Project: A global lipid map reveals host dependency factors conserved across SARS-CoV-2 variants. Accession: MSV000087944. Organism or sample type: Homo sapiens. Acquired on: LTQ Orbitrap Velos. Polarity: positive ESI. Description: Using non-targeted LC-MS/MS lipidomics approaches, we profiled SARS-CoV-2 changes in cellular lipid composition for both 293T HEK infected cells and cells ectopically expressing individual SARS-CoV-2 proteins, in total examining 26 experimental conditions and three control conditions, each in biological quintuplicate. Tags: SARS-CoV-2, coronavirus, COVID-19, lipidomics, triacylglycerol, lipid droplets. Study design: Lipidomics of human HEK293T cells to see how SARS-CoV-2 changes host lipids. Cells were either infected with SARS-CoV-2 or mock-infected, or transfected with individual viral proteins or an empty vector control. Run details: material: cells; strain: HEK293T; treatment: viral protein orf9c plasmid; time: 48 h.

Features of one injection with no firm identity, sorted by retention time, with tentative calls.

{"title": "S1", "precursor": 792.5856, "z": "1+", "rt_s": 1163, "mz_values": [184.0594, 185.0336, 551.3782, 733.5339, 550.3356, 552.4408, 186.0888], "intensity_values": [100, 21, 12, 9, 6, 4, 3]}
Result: Tentative composition C46H81NO7P+. The selected precursor is its M+2 isotope peak.

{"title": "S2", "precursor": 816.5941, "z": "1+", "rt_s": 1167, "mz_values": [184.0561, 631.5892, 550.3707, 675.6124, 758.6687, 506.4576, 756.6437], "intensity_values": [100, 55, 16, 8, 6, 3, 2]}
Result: Tentative composition C48H83NO7P+. This scan alone may not settle the call.

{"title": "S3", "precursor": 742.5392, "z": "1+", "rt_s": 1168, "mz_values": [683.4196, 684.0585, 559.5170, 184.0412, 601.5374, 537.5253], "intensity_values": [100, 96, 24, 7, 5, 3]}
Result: Tentative composition C39H78NNaO8P+. This scan alone may not settle the call. Much of the strong signal is not assigned to this ion.

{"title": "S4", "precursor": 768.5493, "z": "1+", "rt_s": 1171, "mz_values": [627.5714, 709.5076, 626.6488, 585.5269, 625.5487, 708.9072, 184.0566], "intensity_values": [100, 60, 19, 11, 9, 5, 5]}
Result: Composition C43H77NO8P+; not identified further. The selected precursor is its M+2 isotope peak.

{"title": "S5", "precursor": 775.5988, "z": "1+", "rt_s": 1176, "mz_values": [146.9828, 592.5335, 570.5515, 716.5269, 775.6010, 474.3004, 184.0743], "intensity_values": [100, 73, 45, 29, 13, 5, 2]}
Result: Composition C42H84N2O8P+; not identified further. Likely class: Glycerophospholipids. This scan alone may not settle the call.
Peak formulas, by exact mass: m/z 474.3004 C24H45NO6P+ | m/z 570.5515 C38H70N2O+• | m/z 592.5335 C37H70NO4+ | m/z 716.5269 C39H75NO8P+ loss of C3H9N | m/z 775.6010 C42H84N2O8P+ precursor

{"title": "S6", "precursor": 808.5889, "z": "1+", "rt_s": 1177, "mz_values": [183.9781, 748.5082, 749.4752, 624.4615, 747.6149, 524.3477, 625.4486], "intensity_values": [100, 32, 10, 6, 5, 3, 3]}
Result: Tentative composition C46H83NO8P+.
Peak formulas, by exact mass: m/z 748.5082 C43H73O8P+•

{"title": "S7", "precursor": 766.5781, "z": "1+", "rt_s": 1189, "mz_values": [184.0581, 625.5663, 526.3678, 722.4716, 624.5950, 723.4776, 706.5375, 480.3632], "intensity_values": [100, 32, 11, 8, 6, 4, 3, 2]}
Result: Tentative composition C44H81NO7P+.

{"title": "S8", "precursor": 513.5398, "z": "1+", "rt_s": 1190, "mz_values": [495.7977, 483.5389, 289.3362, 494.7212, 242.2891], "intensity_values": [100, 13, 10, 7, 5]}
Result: Reads as inorganic or metal-containing ion.

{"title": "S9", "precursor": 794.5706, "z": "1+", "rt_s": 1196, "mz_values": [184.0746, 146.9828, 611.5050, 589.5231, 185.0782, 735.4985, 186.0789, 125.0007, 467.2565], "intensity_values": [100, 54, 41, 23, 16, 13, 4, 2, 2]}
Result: Tentative composition C43H82NNaO8P+. Likely class: Glycerophospholipids.
Peak formulas, by exact mass: m/z 146.9828 C2H5NaO4P+ | m/z 589.5231 C38H69O4+ | m/z 735.4985 C40H73NaO8P+ loss of C3H9N

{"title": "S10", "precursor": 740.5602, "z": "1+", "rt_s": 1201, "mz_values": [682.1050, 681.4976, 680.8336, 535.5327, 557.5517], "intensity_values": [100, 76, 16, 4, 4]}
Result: Tentative composition C40H80NNaO7P+. This scan alone may not settle the call. Much of the strong signal is not assigned to this ion.

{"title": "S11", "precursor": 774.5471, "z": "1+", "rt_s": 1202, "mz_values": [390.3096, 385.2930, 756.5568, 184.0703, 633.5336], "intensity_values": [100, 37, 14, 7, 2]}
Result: Tentative composition C45H77NO7P+.

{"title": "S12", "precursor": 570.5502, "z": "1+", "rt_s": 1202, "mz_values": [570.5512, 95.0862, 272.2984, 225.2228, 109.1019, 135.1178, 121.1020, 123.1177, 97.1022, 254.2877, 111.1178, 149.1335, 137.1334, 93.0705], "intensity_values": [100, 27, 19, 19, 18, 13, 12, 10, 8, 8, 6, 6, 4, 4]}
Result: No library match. Formula: undetermined. Fragments with one fitting formula: 149.1335 C11H17+, 137.1334 C10H17+, 135.1178 C10H15+, 123.1177 C9H15+, 121.1020 C9H13+, 111.1178 C8H15+, 109.1019 C8H13+, 97.1022 C7H13+, 95.0862 C7H11+, 93.0705 C7H9+.

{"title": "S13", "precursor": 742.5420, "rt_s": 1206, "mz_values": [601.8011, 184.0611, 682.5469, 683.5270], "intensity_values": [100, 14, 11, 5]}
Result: Tentative composition C41H77NO8P+. This scan alone may not settle the call. Much of the strong signal is not assigned to this ion.

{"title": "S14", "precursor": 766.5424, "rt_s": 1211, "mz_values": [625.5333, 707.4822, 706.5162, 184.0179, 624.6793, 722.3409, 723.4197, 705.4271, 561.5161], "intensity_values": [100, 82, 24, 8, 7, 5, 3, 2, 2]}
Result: Tentative composition C43H77NO8P+. This scan alone may not settle the call.

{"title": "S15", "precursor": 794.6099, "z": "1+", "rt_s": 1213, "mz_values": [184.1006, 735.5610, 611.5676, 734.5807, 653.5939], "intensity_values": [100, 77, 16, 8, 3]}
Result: Tentative composition C46H85NO7P+.

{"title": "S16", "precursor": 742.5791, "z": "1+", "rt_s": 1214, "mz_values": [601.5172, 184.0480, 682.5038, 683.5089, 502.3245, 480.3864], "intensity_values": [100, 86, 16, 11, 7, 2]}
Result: Tentative composition C42H81NO7P+. This scan alone may not settle the call.

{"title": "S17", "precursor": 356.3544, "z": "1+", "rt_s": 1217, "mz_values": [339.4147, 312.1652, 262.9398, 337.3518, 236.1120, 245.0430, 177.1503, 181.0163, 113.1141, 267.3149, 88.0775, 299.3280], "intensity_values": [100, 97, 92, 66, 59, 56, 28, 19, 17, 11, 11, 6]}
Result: Tentative composition C22H46NO2+. Much of the strong signal is not assigned to this ion.

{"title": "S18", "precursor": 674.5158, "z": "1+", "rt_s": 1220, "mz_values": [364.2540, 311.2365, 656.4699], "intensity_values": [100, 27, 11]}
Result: Tentative composition C37H73NO7P+.
Peak formulas, by exact mass: m/z 311.2365 C15H36O4P+

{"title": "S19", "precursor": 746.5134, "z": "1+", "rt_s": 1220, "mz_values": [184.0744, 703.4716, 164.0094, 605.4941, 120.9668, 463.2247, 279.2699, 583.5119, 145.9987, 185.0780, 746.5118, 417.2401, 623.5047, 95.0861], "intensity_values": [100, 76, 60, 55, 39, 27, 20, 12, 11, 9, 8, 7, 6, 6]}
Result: Tentative composition C41H74NNaO7P+. This scan alone may not settle the call.
Peak formulas, by exact mass: m/z 95.0861 C7H11+ | m/z 145.9987 C2H6NNaO3P+ | m/z 164.0094 C2H8NNaO4P+ | m/z 279.2699 C19H35O+ | m/z 417.2401 C19H39NaO6P+ | m/z 463.2247 C23H37NaO6P+ | m/z 583.5119 C39H67O3+ | m/z 703.4716 C39H69NaO7P+ loss of C2H5N | m/z 746.5118 C41H74NNaO7P+ precursor

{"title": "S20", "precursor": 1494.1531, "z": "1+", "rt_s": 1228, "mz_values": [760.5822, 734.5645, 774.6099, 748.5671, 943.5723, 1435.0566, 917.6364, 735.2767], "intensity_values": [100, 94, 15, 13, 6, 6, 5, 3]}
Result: Tentative composition C80H164N2NaO16P2+. This ion alone may not settle the call. Much of the strong signal is not assigned to this ion.

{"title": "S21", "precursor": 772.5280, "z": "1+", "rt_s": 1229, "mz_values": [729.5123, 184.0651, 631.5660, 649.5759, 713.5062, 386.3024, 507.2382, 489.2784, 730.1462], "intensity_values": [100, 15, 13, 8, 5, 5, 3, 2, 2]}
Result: Tentative composition C43H76NNaO7P+. This scan alone may not settle the call.

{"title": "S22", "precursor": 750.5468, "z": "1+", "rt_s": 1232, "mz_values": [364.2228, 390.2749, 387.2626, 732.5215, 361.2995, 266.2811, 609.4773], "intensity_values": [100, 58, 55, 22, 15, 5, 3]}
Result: Tentative composition C43H77NO7P+.

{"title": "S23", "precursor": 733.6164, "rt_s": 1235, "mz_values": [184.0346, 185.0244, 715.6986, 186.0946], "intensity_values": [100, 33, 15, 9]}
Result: Tentative composition C41H84N2O6P+. The selected precursor is its M+2 isotope peak.

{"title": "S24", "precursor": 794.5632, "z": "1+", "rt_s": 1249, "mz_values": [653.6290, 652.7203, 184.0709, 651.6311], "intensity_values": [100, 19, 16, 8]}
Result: Tentative composition C45H79NO8P+. The selected precursor is its M+2 isotope peak.

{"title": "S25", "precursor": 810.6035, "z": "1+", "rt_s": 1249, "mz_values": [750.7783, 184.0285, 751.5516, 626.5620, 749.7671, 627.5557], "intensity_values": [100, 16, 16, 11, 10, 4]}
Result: Composition C46H85NO8P+; not identified further. This scan alone may not settle the call. Much of the strong signal is not assigned to this ion.

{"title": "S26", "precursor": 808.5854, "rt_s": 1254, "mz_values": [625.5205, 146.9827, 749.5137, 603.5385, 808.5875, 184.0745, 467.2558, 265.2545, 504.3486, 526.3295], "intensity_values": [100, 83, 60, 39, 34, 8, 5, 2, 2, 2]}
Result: Tentative composition C44H84NNaO8P+.
Peak formulas, by exact mass: m/z 146.9827 C2H5NaO4P+ | m/z 467.2558 C23H41NaO6P+ | m/z 603.5385 C39H71O4+ | m/z 749.5137 C41H75NaO8P+ loss of C3H9N | m/z 808.5875 C44H84NNaO8P+ precursor

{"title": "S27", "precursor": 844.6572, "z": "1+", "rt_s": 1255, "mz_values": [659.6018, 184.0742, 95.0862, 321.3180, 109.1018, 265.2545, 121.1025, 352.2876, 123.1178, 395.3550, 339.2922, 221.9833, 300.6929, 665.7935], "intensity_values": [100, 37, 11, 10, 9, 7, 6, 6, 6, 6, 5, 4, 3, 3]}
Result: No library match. Formula: undetermined. Fragments with one fitting formula: 123.1178 C9H15+, 109.1018 C8H13+, 95.0862 C7H11+.

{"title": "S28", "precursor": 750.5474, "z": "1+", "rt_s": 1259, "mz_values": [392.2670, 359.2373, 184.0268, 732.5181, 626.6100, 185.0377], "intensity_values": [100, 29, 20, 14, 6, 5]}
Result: Tentative composition C43H77NO7P+.

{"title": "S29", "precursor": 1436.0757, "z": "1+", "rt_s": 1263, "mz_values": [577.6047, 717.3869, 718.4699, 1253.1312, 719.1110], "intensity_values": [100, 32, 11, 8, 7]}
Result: Tentative composition C78H153N2O16P2+. This ion alone may not settle the call. Much of the strong signal is not assigned to this ion.
